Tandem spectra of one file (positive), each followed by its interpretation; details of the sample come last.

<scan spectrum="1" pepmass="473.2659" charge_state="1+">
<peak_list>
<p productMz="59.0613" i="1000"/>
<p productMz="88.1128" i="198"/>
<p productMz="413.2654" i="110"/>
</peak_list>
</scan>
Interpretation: Low-mass fragments fit 88.1128 C5H14N+, 59.0613 C2H7N2+. No formula scored well. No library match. Retention time: 768 s.

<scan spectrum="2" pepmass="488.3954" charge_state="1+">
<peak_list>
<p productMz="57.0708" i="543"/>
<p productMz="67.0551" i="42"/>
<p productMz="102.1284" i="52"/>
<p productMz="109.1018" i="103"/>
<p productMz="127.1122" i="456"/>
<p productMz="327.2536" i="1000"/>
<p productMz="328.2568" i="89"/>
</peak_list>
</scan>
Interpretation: Tentative composition C27H54NO6+. Retention time: 810 s.
Peak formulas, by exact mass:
327.2536 C19H35O4+
127.1122 C8H15O+
109.1018 C8H13+
67.0551 C5H7+
57.0708 C4H9+

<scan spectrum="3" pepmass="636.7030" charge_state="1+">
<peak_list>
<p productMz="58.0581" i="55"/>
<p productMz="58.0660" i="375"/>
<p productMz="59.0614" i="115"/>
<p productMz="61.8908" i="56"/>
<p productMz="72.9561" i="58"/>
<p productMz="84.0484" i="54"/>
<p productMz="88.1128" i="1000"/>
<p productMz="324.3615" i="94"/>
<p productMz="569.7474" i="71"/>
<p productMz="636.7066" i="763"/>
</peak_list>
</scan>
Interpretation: Tentative composition C43H90NO+. Retention time: 746 s.
Peak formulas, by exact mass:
636.7066 C43H90NO+ (precursor)
88.1128 C5H14N+
58.0660 C3H8N+

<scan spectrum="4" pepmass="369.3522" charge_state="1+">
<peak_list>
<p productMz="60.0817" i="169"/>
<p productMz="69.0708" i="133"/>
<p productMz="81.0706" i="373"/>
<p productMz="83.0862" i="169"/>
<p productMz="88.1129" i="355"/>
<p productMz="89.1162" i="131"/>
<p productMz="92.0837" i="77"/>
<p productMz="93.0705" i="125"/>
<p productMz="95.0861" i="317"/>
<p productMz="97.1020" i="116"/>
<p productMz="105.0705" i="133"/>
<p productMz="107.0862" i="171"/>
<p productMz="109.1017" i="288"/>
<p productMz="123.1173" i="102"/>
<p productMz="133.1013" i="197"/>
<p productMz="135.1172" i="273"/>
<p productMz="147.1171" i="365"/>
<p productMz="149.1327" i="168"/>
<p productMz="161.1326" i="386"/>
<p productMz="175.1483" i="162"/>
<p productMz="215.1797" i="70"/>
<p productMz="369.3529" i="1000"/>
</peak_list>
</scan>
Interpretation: Tentative composition C27H45+. Likely class: Steroids and steroid derivatives. May be an in-source fragment. Retention time: 789 s.
Peak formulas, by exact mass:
369.3529 C27H45+ (precursor)
215.1797 C16H23+
175.1483 C13H19+
161.1326 C12H17+
149.1327 C11H17+
147.1171 C11H15+
135.1172 C10H15+
133.1013 C10H13+
123.1173 C9H15+
109.1017 C8H13+
107.0862 C8H11+
105.0705 C8H9+
97.1020 C7H13+
95.0861 C7H11+
93.0705 C7H9+
83.0862 C6H11+
81.0706 C6H9+
69.0708 C5H9+

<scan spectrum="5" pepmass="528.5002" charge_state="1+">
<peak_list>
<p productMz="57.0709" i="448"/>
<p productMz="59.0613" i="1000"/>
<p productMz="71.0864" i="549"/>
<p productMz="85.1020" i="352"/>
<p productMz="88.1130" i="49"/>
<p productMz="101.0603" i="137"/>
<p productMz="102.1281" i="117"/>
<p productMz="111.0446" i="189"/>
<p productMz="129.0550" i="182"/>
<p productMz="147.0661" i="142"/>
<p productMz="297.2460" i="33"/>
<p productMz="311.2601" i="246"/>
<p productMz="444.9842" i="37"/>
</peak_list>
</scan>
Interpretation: Likely formula C32H62O4 ([M+NH4]+, ion C32H66NO4+). Retention time: 770 s.
Ranked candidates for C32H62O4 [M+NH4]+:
bis(11-methyldodecyl) hexanedioate, CC(C)CCCCCCCCCCOC(=O)CCCCC(=O)OCCCCCCCCCCC(C)C: 0.16
ditridecyl hexanedioate, CCCCCCCCCCCCCOC(=O)CCCCC(=O)OCCCCCCCCCCCCC: 0.12
not listed: 0.72
Peak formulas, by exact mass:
147.0661 C6H11O4+
129.0550 C6H9O3+
111.0446 C6H7O2+
101.0603 C5H9O2+
85.1020 C6H13+
71.0864 C5H11+
57.0709 C4H9+

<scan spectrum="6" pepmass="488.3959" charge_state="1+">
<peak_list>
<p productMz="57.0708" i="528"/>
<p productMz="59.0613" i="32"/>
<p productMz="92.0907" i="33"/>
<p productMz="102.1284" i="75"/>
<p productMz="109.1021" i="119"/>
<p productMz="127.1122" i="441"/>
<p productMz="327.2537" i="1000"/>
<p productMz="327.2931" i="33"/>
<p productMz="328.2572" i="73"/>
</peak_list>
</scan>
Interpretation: Tentative composition C27H54NO6+. Retention time: 819 s.
Peak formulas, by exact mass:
327.2537 C19H35O4+
127.1122 C8H15O+
109.1021 C8H13+
57.0708 C4H9+

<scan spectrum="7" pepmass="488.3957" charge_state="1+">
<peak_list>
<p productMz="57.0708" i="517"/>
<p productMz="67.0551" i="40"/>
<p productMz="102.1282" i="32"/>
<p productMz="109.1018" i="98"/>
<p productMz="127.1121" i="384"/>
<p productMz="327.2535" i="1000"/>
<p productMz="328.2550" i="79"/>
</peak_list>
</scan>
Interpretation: Tentative composition C27H54NO6+. Retention time: 766 s.
Peak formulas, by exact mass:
327.2535 C19H35O4+
127.1121 C8H15O+
109.1018 C8H13+
57.0708 C4H9+

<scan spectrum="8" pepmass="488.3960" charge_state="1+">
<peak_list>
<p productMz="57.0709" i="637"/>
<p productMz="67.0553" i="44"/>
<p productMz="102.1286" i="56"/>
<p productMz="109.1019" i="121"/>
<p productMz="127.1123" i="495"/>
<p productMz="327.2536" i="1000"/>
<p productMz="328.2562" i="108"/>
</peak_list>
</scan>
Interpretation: Tentative composition C27H54NO6+. Retention time: 755 s.
Peak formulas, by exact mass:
327.2536 C19H35O4+
127.1123 C8H15O+
109.1019 C8H13+
67.0553 C5H7+
57.0709 C4H9+

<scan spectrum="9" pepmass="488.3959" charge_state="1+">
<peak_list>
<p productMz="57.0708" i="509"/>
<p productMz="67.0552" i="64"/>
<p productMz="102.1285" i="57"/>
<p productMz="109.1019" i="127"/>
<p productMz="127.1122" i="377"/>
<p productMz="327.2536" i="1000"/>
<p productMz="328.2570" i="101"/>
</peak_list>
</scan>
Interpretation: Tentative composition C27H54NO6+. Retention time: 828 s.
Peak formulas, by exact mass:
327.2536 C19H35O4+
127.1122 C8H15O+
109.1019 C8H13+
67.0552 C5H7+
57.0708 C4H9+

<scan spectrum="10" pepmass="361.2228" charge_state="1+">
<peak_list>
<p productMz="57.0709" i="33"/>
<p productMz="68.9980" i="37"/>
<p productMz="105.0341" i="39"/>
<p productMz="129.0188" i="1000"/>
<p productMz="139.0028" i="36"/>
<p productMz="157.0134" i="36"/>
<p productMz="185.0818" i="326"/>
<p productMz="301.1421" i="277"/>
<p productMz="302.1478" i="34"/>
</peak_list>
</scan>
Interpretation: [M+H]+ of C18H32O7, probably Tributyl citrate, CCCCOC(=O)CC(O)(CC(=O)OCCCC)C(=O)OCCCC. Likely class: Carboxylic acids and derivatives. Retention time: 743 s.
Ranked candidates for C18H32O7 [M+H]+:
Tributyl citrate, CCCCOC(=O)CC(O)(CC(=O)OCCCC)C(=O)OCCCC: 0.86
tris(2-methylpropyl) 2-hydroxypropane-1,2,3-tricarboxylate, CC(C)COC(=O)CC(O)(CC(=O)OCC(C)C)C(=O)OCC(C)C: 0.04
not listed: 0.10
Peak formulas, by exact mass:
185.0818 C9H13O4+
129.0188 C5H5O4+

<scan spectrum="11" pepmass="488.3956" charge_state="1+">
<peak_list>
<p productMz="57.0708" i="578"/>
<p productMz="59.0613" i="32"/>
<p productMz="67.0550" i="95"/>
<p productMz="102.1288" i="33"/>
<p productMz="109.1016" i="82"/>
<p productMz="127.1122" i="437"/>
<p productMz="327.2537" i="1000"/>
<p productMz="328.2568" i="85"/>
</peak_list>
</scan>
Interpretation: Tentative composition C27H54NO6+. Retention time: 789 s.
Peak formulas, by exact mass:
327.2537 C19H35O4+
127.1122 C8H15O+
109.1016 C8H13+
67.0550 C5H7+
57.0708 C4H9+

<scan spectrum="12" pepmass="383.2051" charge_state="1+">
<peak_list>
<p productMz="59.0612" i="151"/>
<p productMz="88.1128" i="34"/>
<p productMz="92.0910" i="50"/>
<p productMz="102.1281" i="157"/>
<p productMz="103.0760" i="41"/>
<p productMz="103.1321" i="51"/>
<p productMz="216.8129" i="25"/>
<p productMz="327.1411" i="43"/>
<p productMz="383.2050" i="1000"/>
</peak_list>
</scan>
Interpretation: Ion formula C18H32NaO7+; adduct and structure open. This ion alone may not settle the call. Retention time: 744 s.

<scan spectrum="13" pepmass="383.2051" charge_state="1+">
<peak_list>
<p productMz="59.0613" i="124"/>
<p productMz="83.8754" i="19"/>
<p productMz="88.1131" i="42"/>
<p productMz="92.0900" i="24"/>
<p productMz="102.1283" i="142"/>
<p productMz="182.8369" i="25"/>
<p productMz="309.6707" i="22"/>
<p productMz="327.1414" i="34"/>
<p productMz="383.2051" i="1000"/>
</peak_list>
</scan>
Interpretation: Ion formula C18H32NaO7+; adduct and structure open. This ion alone may not settle the call. Retention time: 755 s.

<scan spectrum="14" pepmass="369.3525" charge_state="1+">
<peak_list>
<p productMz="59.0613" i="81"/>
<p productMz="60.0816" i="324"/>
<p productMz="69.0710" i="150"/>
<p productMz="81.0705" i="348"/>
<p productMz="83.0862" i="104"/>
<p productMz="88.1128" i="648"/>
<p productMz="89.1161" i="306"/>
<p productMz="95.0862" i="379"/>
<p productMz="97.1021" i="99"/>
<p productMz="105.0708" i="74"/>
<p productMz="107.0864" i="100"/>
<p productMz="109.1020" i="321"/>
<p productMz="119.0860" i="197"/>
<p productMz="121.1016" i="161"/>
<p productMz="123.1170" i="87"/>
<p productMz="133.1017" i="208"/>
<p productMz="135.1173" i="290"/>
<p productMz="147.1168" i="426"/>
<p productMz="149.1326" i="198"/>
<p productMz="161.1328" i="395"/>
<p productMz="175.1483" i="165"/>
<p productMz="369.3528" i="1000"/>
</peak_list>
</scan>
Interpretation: Tentative composition C27H45+. Likely class: Steroids and steroid derivatives. May be an in-source fragment. Retention time: 815 s.
Peak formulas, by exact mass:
369.3528 C27H45+ (precursor)
175.1483 C13H19+
161.1328 C12H17+
149.1326 C11H17+
147.1168 C11H15+
135.1173 C10H15+
133.1017 C10H13+
123.1170 C9H15+
121.1016 C9H13+
119.0860 C9H11+
109.1020 C8H13+
107.0864 C8H11+
105.0708 C8H9+
97.1021 C7H13+
95.0862 C7H11+
83.0862 C6H11+
81.0705 C6H9+
69.0710 C5H9+

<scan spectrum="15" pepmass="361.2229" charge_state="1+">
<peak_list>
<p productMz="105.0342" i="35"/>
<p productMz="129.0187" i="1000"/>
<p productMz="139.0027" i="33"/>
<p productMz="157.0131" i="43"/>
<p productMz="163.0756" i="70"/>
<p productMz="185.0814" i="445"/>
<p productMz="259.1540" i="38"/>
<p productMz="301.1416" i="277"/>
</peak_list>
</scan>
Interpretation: [M+H]+ of C18H32O7, probably Tributyl citrate, CCCCOC(=O)CC(O)(CC(=O)OCCCC)C(=O)OCCCC. Retention time: 819 s.
Ranked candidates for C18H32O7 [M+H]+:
Tributyl citrate, CCCCOC(=O)CC(O)(CC(=O)OCCCC)C(=O)OCCCC: 0.86
tris(2-methylpropyl) 2-hydroxypropane-1,2,3-tricarboxylate, CC(C)COC(=O)CC(O)(CC(=O)OCC(C)C)C(=O)OCC(C)C: 0.04
not listed: 0.10
Peak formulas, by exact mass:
185.0814 C9H13O4+
163.0756 C10H11O2+
157.0131 C6H5O5+
129.0187 C5H5O4+

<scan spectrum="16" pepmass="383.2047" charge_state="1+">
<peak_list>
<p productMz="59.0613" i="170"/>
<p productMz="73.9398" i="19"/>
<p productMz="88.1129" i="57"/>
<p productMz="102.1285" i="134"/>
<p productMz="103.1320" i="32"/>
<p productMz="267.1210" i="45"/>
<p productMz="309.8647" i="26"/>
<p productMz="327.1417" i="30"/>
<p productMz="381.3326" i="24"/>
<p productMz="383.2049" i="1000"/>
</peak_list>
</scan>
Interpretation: Ion formula C18H32NaO7+; adduct and structure open. This ion alone may not settle the call. Retention time: 783 s.

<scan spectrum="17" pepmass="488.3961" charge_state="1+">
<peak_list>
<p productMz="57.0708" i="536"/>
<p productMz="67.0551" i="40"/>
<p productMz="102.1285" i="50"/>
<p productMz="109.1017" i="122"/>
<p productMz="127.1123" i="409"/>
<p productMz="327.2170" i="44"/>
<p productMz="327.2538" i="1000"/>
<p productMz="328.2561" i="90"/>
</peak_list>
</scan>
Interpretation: Tentative composition C27H54NO6+. Retention time: 744 s.
Peak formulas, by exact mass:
327.2538 C19H35O4+
127.1123 C8H15O+
109.1017 C8H13+
67.0551 C5H7+
57.0708 C4H9+

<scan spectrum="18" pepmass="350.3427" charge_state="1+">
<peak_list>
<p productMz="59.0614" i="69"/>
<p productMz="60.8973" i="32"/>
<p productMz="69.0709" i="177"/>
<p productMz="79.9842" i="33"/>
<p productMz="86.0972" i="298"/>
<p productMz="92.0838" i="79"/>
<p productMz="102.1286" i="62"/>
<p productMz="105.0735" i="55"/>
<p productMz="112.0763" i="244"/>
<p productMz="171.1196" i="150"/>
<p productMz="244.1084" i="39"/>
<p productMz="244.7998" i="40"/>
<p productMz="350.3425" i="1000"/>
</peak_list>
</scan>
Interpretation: Likely formula C23H43NO ([M+H]+, ion C23H44NO+). Likely class: Piperidines. Retention time: 820 s.
Peak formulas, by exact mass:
350.3425 C23H44NO+ (precursor)
112.0763 C6H10NO+
102.1286 C6H16N+
86.0972 C5H12N+
69.0709 C5H9+

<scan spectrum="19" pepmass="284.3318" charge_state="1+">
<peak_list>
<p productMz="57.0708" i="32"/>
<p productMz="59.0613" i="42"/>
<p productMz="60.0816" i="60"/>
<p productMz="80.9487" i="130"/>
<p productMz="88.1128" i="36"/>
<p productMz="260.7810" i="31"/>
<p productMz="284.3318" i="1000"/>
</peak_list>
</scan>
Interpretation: Ion formula C19H42N+; adduct and structure open. Retention time: 741 s.

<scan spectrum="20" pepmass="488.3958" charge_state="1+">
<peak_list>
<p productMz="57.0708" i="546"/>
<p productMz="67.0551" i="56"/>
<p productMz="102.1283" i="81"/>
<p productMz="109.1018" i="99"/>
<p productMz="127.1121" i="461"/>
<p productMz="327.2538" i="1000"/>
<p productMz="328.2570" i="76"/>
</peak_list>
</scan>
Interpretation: Tentative composition C27H54NO6+. Retention time: 800 s.
Peak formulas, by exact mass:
327.2538 C19H35O4+
127.1121 C8H15O+
109.1018 C8H13+
67.0551 C5H7+
57.0708 C4H9+

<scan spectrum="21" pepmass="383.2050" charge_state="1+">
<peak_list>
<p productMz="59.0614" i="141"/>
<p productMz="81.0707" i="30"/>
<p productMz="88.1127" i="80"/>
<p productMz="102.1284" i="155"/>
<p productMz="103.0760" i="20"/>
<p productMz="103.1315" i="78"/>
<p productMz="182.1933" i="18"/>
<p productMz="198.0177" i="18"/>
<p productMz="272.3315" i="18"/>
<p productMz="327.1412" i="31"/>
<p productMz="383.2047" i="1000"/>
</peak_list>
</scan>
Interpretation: Tentative composition C18H32NaO7+. This scan alone may not settle the call. Retention time: 812 s.

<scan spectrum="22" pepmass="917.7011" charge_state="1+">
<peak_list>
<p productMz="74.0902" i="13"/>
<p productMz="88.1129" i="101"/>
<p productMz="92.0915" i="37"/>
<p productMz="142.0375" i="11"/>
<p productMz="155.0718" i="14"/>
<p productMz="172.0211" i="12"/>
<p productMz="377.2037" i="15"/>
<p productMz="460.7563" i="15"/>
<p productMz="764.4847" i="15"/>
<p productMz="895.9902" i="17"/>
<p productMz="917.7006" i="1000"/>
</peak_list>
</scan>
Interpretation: Low-mass fragments fit 155.0718 C8H11O3+, 88.1129 C5H14N+. No formula scored well. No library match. Retention time: 764 s.

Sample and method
Organism or sample type: Homo sapiens
Preparation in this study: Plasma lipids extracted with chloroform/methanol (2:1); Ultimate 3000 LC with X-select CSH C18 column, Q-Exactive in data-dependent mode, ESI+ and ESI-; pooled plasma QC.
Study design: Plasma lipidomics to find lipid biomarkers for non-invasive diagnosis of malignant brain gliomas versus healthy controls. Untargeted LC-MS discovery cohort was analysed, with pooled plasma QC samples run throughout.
Material: plasma
Method: positive mode (ESI+)
Extract: chloroform/methanol (2:1)
Title: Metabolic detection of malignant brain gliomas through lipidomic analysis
Keywords: Malignant brain gliomas, Lipidomics
MassIVE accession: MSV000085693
